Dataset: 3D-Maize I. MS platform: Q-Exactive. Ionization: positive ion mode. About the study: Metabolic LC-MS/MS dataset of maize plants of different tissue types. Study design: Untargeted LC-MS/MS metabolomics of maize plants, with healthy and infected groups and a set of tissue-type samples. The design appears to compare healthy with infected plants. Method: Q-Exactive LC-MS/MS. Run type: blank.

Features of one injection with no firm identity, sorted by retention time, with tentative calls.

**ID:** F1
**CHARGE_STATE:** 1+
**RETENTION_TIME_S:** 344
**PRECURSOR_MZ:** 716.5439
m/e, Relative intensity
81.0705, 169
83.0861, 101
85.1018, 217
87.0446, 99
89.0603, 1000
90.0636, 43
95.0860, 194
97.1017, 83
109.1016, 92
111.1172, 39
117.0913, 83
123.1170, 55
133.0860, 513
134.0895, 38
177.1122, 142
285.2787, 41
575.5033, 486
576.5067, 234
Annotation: Small ions: 123.1170 C9H15+, 109.1016 C8H13+, 97.1017 C7H13+, 95.0860 C7H11+, 89.0603 C4H9O2+, 87.0446 C4H7O2+, 85.1018 C6H13+, 83.0861 C6H11+, 81.0705 C6H9+. Commonly read as 89.0603 (polyethylene glycol unit), though other structures fit. No formula scored well. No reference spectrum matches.

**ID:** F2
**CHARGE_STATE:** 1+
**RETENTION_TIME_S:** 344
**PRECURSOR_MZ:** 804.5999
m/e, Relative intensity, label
81.0705, 109, C6H9+
83.0862, 64, C6H11+
85.1018, 164, C6H13+
86.0970, 412, 
87.0446, 132, C4H7O2+
89.0602, 1000, C4H9O2+
95.0860, 92, C7H11+
117.0911, 95, C6H13O2+
133.0860, 498, C6H13O3+
146.9818, 984, 
177.1121, 155, C8H17O4+
184.0733, 68, 
599.5038, 75, 
621.4850, 375, 
622.4885, 218, 
623.4955, 75, 
745.4776, 205, 
746.4809, 128, 
Annotation: Tentative composition C40H86NO14+. Class: Organooxygen compounds. This scan alone may not settle the call.

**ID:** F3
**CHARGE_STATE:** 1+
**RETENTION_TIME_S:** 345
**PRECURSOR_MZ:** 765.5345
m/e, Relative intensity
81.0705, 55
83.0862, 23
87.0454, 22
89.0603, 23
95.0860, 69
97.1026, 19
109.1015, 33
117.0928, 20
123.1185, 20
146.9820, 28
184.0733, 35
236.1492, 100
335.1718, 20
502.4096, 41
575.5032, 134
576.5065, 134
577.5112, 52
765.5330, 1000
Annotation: Small ions: 109.1015 C8H13+, 97.1026 C7H13+, 95.0860 C7H11+, 89.0603 C4H9O2+, 87.0454 C4H7O2+, 83.0862 C6H11+, 81.0705 C6H9+. Commonly read as 89.0603 (polyethylene glycol unit), though other structures fit. No formula scored well. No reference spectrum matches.

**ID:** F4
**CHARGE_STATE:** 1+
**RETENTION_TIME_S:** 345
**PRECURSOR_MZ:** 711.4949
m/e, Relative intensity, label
79.0549, 137, C6H7+
81.0705, 530, C6H9+
83.0862, 129, C6H11+
93.0704, 170, C7H9+
95.0860, 581, C7H11+
107.0870, 129, C8H11+
109.1016, 247, C8H13+
121.1015, 142, C9H13+
123.1187, 106, 
133.1013, 114, C10H13+
135.1170, 124, C10H15+
169.0261, 134, C4H10O5P+
263.2370, 125, C18H31O+
337.2748, 133, C21H37O3+
597.4871, 137, 
599.5032, 1000, C39H67O4+
600.5068, 533, 
601.5162, 107, 
Annotation: Likely CCCCCC=CCC=CCCCCCCCC(=O)OCC(COP(=O)(O)OC)OC(=O)CCCCCCCC=CCC=CCCCCC or a close isomer (C40H71O8P, [M+H]+).
Structure candidates for C40H71O8P [M+H]+, most likely first: CCCCCC=CCC=CCCCCCCCC(=O)OCC(COP(=O)(O)OC)OC(=O)CCCCCCCC=CCC=CCCCCC, p=22%; something else, p=78%

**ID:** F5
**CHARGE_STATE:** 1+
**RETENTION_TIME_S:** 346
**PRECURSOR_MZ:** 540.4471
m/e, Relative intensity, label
83.0861, 31, 
85.1018, 163, C6H13+
87.0446, 34, 
89.0603, 1000, 
90.0636, 49, 
97.1017, 51, C7H13+
111.1172, 32, 
117.0913, 48, C6H13O2+
133.0860, 583, 
134.0894, 48, 
177.1122, 198, 
221.1383, 34, 
285.2787, 65, C18H37O2+
327.2013, 107, C14H31O8+
329.3046, 39, 
523.4200, 121, C28H59O8+ (NH3 lost)
524.4240, 56, 
Annotation: [M+NH4]+ of C28H58O8; a weak lead is CCCCCCCCCCCCCCOCCOCCOCCOCCOCCOCCOCCO or something close to it. Class: Organooxygen compounds.
Structure candidates for C28H58O8 [M+NH4]+, most likely first: CCCCCCCCCCCCCCOCCOCCOCCOCCOCCOCCOCCO, p=53%; something else, p=47%

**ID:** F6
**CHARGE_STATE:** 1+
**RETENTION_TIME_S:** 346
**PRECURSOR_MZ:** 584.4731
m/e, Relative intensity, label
83.0861, 34, 
85.1018, 163, C6H13+
87.0446, 51, C4H7O2+
89.0602, 1000, C4H9O2+
90.0636, 48, 
97.1016, 47, C7H13+
111.1172, 30, 
117.0913, 53, C6H13O2+
133.0860, 543, C6H13O3+
134.0893, 42, 
177.1122, 168, C8H17O4+
221.1384, 33, 
285.2787, 56, C18H37O2+
371.2272, 54, C16H35O9+
567.4467, 72, C30H63O9+ (NH3 lost)
568.4509, 32, 
Annotation: [M+NH4]+ of C30H62O9; a weak lead is CCCCCCCCCCCCCCOCCOCCOCCOCCOCCOCCOCCOCCO or something close to it. This scan alone may not settle the call.
Structure candidates for C30H62O9 [M+NH4]+, most likely first: CCCCCCCCCCCCCCOCCOCCOCCOCCOCCOCCOCCOCCO, p=59%; something else, p=41%

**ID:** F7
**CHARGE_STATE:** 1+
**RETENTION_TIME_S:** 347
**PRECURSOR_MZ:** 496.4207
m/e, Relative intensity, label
85.1018, 159, C6H13+
89.0603, 1000, 
90.0636, 50, 
97.1016, 45, C7H13+
133.0860, 535, 
134.0893, 34, 
177.1122, 168, 
283.1751, 160, C12H27O7+
285.2790, 56, 
479.3941, 158, C26H55O7+ (NH3 lost)
480.3975, 64, 
Annotation: Likely formula C26H54O7 ([M+NH4]+, ion C26H58NO7+).
Structure candidates for C26H54O7 [M+NH4]+, most likely first: 3,6,9,12,15,18-Hexaoxadotriacontan-1-ol, CCCCCCCCCCCCCCOCCOCCOCCOCCOCCOCCO, p=30%; CCCCCCCCCCCCC(C)OCCOCCOCCOCCOCCOCCO (in silico), p=7%; something else, p=63%

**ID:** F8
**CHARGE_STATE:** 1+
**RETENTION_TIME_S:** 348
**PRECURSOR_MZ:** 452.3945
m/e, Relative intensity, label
83.0861, 32, 
85.1018, 153, C6H13+
89.0603, 1000, 
90.0635, 51, 
97.1016, 42, C7H13+
133.0860, 597, 
134.0894, 47, 
151.0964, 48, C6H15O4+
177.1121, 122, 
195.1228, 35, 
239.1488, 247, C10H23O6+
240.1523, 34, 
285.2787, 35, 
435.3679, 229, C24H51O6+ (NH3 lost)
436.3718, 81, 
Annotation: [M+NH4]+ of C24H50O6; a weak lead is CCCCCCCCCCCCCCOCCOCCOCCOCCOCCO or something close to it. Class: Organooxygen compounds.
Structure candidates for C24H50O6 [M+NH4]+, most likely first: CCCCCCCCCCCCCCOCCOCCOCCOCCOCCO, p=55%; something else, p=45%

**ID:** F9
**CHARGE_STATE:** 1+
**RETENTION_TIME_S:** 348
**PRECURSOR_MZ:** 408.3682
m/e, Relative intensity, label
85.1018, 166, C6H13+
89.0602, 1000, 
90.0636, 51, 
97.1017, 34, 
107.0706, 84, C4H11O3+
133.0860, 434, 
134.0893, 35, 
151.0965, 69, C6H15O4+
177.1121, 98, 
195.1227, 414, C8H19O5+
196.1263, 44, 
391.3417, 304, C22H47O5+ (NH3 lost)
392.3449, 106, 
Annotation: [M+NH4]+ of C22H46O5; a weak lead is 2-[2-[2-(2-tetradecoxyethoxy)ethoxy]ethoxy]ethanol, CCCCCCCCCCCCCCOCCOCCOCCOCCO or something close to it.
Structure candidates for C22H46O5 [M+NH4]+, most likely first: 2-[2-[2-(2-tetradecoxyethoxy)ethoxy]ethoxy]ethanol, CCCCCCCCCCCCCCOCCOCCOCCOCCO, p=69%; something else, p=31%

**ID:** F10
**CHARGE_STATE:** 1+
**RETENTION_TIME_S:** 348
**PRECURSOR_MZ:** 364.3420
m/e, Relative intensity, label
85.1018, 142, C6H13+
89.0603, 1000, 
90.0635, 49, 
107.0706, 72, C4H11O3+
133.0860, 274, 
151.0966, 771, C6H15O4+
152.1000, 62, 
347.3159, 162, C20H43O4+ (NH3 lost)
348.3189, 47, 
Annotation: [M+NH4]+ of C20H42O4; a weak lead is 2-[2-(2-tetradecoxyethoxy)ethoxy]ethanol, CCCCCCCCCCCCCCOCCOCCOCCO or something close to it.
Structure candidates for C20H42O4 [M+NH4]+, most likely first: 2-[2-(2-tetradecoxyethoxy)ethoxy]ethanol, CCCCCCCCCCCCCCOCCOCCOCCO, p=61%; something else, p=39%

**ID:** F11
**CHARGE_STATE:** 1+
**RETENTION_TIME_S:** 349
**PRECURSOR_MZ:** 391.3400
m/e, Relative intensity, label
83.0869, 57, C6H11+
85.1017, 156, C6H13+
87.0446, 141, C4H7O2+
89.0602, 1000, 
97.1027, 56, 
103.0394, 72, C4H7O3+
103.0758, 81, C5H11O2+
107.0706, 118, C4H11O3+
119.0718, 50, C5H11O3+
133.0861, 392, 
149.0235, 810, 
150.0268, 77, 
151.0986, 104, 
167.0363, 83, 
177.1125, 78, 
195.1226, 246, C8H19O5+
329.1826, 48, 
391.3440, 51, C22H47O5+ precursor
Annotation: [M+H]+ of C22H46O5; a weak lead is 2-[2-[2-(2-tetradecoxyethoxy)ethoxy]ethoxy]ethanol, CCCCCCCCCCCCCCOCCOCCOCCOCCO or something close to it.
Structure candidates for C22H46O5 [M+H]+, most likely first: 2-[2-[2-(2-tetradecoxyethoxy)ethoxy]ethoxy]ethanol, CCCCCCCCCCCCCCOCCOCCOCCOCCO, p=69%; something else, p=31%

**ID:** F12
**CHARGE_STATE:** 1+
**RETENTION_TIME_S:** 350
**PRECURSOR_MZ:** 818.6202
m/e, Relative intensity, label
83.0861, 45, C6H11+
85.1017, 158, C6H13+
87.0446, 136, C4H7O2+
89.0602, 1000, C4H9O2+
90.0635, 46, 
97.1016, 53, C7H13+
111.1172, 31, 
117.0913, 100, C6H13O2+
131.0704, 37, 
133.0860, 548, C6H13O3+
134.0892, 33, 
177.1121, 177, C8H17O4+
184.0735, 36, 
299.2943, 48, C19H39O2+
343.3202, 32, 
721.5078, 49, 
818.6213, 31, C41H88NO14+ precursor
Annotation: Likely formula C41H84O14 ([M+NH4]+, ion C41H88NO14+).
Structure candidates for C41H84O14 [M+NH4]+, most likely first: CCCCCCCCCCCCCCCOCCOCCOCCOCCOCCOCCOCCOCCOCCOCCOCCOCCOCCO, p=50%; something else, p=50%

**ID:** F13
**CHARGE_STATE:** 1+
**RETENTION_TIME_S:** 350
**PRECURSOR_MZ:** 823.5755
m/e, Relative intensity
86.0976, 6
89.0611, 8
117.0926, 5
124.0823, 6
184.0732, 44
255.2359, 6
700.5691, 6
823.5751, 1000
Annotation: Small ions: 89.0611 C4H9O2+, 86.0976 C5H12N+. Commonly read as 89.0611 (polyethylene glycol unit), though other structures fit. No formula scored well. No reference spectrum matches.

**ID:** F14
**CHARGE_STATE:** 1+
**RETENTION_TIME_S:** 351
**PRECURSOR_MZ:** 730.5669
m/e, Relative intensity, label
81.0705, 48, C6H9+
83.0861, 55, C6H11+
85.1018, 158, C6H13+
87.0446, 103, C4H7O2+
89.0602, 1000, C4H9O2+
90.0634, 40, 
95.0860, 54, C7H11+
97.1016, 65, C7H13+
117.0912, 102, C6H13O2+
133.0860, 588, C6H13O3+
134.0893, 40, 
177.1121, 202, C8H17O4+
184.0733, 201, C9H12O4+•
221.1381, 38, 
299.2942, 50, C19H39O2+
575.5029, 49, 
600.5070, 102, 
601.5120, 92, 
Annotation: [M+NH4]+ of C37H76O12; a weak lead is CCCCCCCCCCCCCCCOCCOCCOCCOCCOCCOCCOCCOCCOCCOCCOCCO or something close to it.
Structure candidates for C37H76O12 [M+NH4]+, most likely first: CCCCCCCCCCCCCCCOCCOCCOCCOCCOCCOCCOCCOCCOCCOCCOCCO, p=41%; something else, p=59%

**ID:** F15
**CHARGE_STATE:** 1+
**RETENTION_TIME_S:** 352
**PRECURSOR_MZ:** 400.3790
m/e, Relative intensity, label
311.2943, 1000, C20H39O2+ (C4H11NO lost)
312.2976, 269, 
400.3783, 309, C24H50NO3+ precursor
Annotation: [M]+ of C24H50NO3; a weak lead is 2-hydroxyethyl-dimethyl-(2-octadecanoyloxyethyl)azanium, CCCCCCCCCCCCCCCCCC(=O)OCC[N+](C)(C)CCO or something close to it.
Structure candidates for C24H50NO3 [M]+, most likely first: 2-hydroxyethyl-dimethyl-(2-octadecanoyloxyethyl)azanium, CCCCCCCCCCCCCCCCCC(=O)OCC[N+](C)(C)CCO, p=59%; something else, p=41%

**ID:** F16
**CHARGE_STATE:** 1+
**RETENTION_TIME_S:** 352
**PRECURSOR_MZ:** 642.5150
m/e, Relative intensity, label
83.0861, 44, C6H11+
85.1018, 165, C6H13+
87.0446, 69, C4H7O2+
89.0602, 1000, C4H9O2+
90.0635, 43, 
97.1016, 60, C7H13+
111.1172, 36, 
117.0912, 74, C6H13O2+
133.0860, 605, C6H13O3+
134.0894, 42, 
177.1121, 208, C8H17O4+
221.1385, 40, 
299.2943, 58, C19H39O2+
343.3206, 36, 
415.2537, 43, C18H39O10+
625.4881, 65, C33H69O10+ (NH3 lost)
Annotation: [M+NH4]+ of C33H68O10; a weak lead is CCCCCCCCCCCCCCCOCCOCCOCCOCCOCCOCCOCCOCCOCCO or something close to it.
Structure candidates for C33H68O10 [M+NH4]+, most likely first: CCCCCCCCCCCCCCCOCCOCCOCCOCCOCCOCCOCCOCCOCCO, p=52%; something else, p=48%

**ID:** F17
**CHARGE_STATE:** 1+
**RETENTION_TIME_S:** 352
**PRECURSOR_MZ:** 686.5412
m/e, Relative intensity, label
83.0861, 42, C6H11+
85.1018, 172, C6H13+
87.0446, 77, C4H7O2+
89.0603, 1000, C4H9O2+
90.0636, 51, 
97.1017, 63, C7H13+
111.1172, 36, 
117.0913, 86, C6H13O2+
133.0860, 598, C6H13O3+
134.0894, 42, 
177.1122, 197, C8H17O4+
221.1384, 38, 
299.2942, 52, C19H39O2+
343.3205, 37, 
669.5150, 40, C35H73O11+ (NH3 lost)
Annotation: [M+NH4]+ of C35H72O11; a weak lead is CCCCCCCCCCCCCCCOCCOCCOCCOCCOCCOCCOCCOCCOCCOCCO or something close to it.
Structure candidates for C35H72O11 [M+NH4]+, most likely first: CCCCCCCCCCCCCCCOCCOCCOCCOCCOCCOCCOCCOCCOCCOCCO, p=40%; something else, p=60%

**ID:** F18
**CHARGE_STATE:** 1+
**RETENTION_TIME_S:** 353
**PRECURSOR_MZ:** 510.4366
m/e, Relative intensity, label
83.0861, 32, 
85.1018, 162, C6H13+
89.0602, 1000, 
90.0635, 47, 
97.1016, 43, C7H13+
117.0911, 31, 
133.0860, 507, 
134.0892, 37, 
177.1121, 148, 
283.1750, 153, C12H27O7+
299.2944, 43, 
493.4095, 120, C27H57O7+ (NH3 lost)
494.4128, 49, 
Annotation: [M+NH4]+ of C27H56O7; a weak lead is CCCCCCCCCCCCCCCOCCOCCOCCOCCOCCOCCO or something close to it.
Structure candidates for C27H56O7 [M+NH4]+, most likely first: CCCCCCCCCCCCCCCOCCOCCOCCOCCOCCOCCO, p=51%; something else, p=49%

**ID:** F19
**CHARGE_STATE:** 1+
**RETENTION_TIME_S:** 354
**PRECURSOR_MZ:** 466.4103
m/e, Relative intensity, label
83.0861, 39, 
85.1018, 175, C6H13+
89.0602, 1000, 
90.0635, 49, 
97.1017, 43, C7H13+
107.0706, 31, 
133.0860, 593, 
134.0893, 49, 
151.0965, 50, C6H15O4+
177.1121, 113, 
195.1227, 41, C8H19O5+
239.1488, 280, C10H23O6+
240.1522, 32, 
299.2944, 35, 
449.3837, 210, C25H53O6+ (NH3 lost)
450.3869, 80, 
Annotation: [M+NH4]+ of C25H52O6; a weak lead is CCCCCCCCCCCCCCCOCCOCCOCCOCCOCCO or something close to it.
Structure candidates for C25H52O6 [M+NH4]+, most likely first: CCCCCCCCCCCCCCCOCCOCCOCCOCCOCCO, p=54%; something else, p=46%

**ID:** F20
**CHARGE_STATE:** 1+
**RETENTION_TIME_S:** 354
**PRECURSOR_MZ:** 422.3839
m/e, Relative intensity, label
85.1018, 157, C6H13+
89.0602, 1000, 
90.0636, 47, 
97.1017, 34, 
107.0706, 88, C4H11O3+
133.0860, 448, 
134.0894, 31, 
151.0966, 65, C6H15O4+
177.1122, 108, 
195.1228, 480, C8H19O5+
196.1262, 52, 
405.3575, 327, C23H49O5+ (NH3 lost)
406.3608, 114, 
Annotation: [M+NH4]+ of C23H48O5; a weak lead is 2-[2-[2-(2-pentadecoxyethoxy)ethoxy]ethoxy]ethanol, CCCCCCCCCCCCCCCOCCOCCOCCOCCO or something close to it.
Structure candidates for C23H48O5 [M+NH4]+, most likely first: 2-[2-[2-(2-pentadecoxyethoxy)ethoxy]ethoxy]ethanol, CCCCCCCCCCCCCCCOCCOCCOCCOCCO, p=53%; something else, p=47%

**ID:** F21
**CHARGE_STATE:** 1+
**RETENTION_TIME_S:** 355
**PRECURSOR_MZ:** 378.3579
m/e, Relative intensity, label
85.1018, 153, C6H13+
89.0603, 1000, 
90.0636, 57, 
107.0707, 75, C4H11O3+
133.0860, 268, 
151.0965, 778, C6H15O4+
152.0999, 64, 
361.3313, 148, C21H45O4+ (NH3 lost)
362.3348, 44, 
Annotation: [M+NH4]+ of C21H44O4; a weak lead is 2-[2-(2-pentadecoxyethoxy)ethoxy]ethanol, CCCCCCCCCCCCCCCOCCOCCOCCO or something close to it.
Structure candidates for C21H44O4 [M+NH4]+, most likely first: 2-[2-(2-pentadecoxyethoxy)ethoxy]ethanol, CCCCCCCCCCCCCCCOCCOCCOCCO, p=66%; something else, p=34%

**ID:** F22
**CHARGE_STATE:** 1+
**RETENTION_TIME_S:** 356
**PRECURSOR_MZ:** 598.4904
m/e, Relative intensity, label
79.0556, 94, C6H7+
81.0705, 433, C6H9+
83.0862, 134, C6H11+
85.1018, 192, C6H13+
89.0602, 1000, 
93.0704, 180, C7H9+
95.0870, 445, 
97.1027, 115, 
107.0871, 106, 
109.1015, 236, C8H13+
117.0927, 75, 
119.0873, 75, 
121.1014, 112, C9H13+
123.1171, 144, C9H15+
133.0860, 586, 
177.1123, 180, 
311.2947, 94, C20H39O2+
581.4736, 79, 
Annotation: [M+NH4]+ of C31H64O9; a weak lead is CCCCCCCCCCCCCCCOCCOCCOCCOCCOCCOCCOCCOCCO or something close to it.
Structure candidates for C31H64O9 [M+NH4]+, most likely first: CCCCCCCCCCCCCCCOCCOCCOCCOCCOCCOCCOCCOCCO, p=35%; something else, p=65%

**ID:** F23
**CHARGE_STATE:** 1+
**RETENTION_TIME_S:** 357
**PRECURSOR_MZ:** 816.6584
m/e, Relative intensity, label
81.0705, 107, C6H9+
89.0603, 94, 
95.0870, 107, 
119.0858, 85, C9H11+
184.0735, 152, C9H12O4+•
245.2266, 76, C18H29+
262.2527, 613, C18H32N+
263.2609, 118, 
280.2633, 496, C18H34NO+
281.2673, 93, 
298.2738, 204, C18H36NO2+
618.5812, 180, C40H76NO3+
619.5853, 104, C44H75O+
636.5923, 1000, C40H78NO4+
637.5962, 531, C44H77O2+
638.5980, 79, 
654.6034, 288, C40H80NO5+
655.6044, 148, C44H79O3+
Annotation: A weak lead: HexCer 40:1;O4, C46H89NO10, [M+H]+.

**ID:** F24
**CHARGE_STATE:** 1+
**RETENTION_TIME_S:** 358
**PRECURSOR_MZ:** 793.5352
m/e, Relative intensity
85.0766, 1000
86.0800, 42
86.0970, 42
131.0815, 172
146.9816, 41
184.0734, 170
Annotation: Small ions: 131.0815 C5H11N2O2+, 85.0766 C4H9N2+. No formula scored well. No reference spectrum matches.

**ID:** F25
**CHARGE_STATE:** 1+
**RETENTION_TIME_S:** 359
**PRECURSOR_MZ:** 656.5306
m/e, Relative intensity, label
83.0861, 53, C6H11+
85.1018, 148, C6H13+
87.0447, 78, C4H7O2+
89.0603, 1000, 
90.0636, 40, 
97.1016, 69, C7H13+
107.0707, 33, 
111.1175, 35, 
117.0912, 87, C6H13O2+
133.0860, 552, 
134.0893, 35, 
177.1123, 182, 
221.1380, 30, 
313.3095, 50, C20H41O2+
415.2529, 35, 
639.5058, 62, C34H71O10+ (NH3 lost)
Annotation: [M+NH4]+ of C34H70O10; a weak lead is CCCCCCCCCCCCCCCCOCCOCCOCCOCCOCCOCCOCCOCCOCCO or something close to it.
Structure candidates for C34H70O10 [M+NH4]+, most likely first: CCCCCCCCCCCCCCCCOCCOCCOCCOCCOCCOCCOCCOCCOCCO, p=67%; something else, p=33%
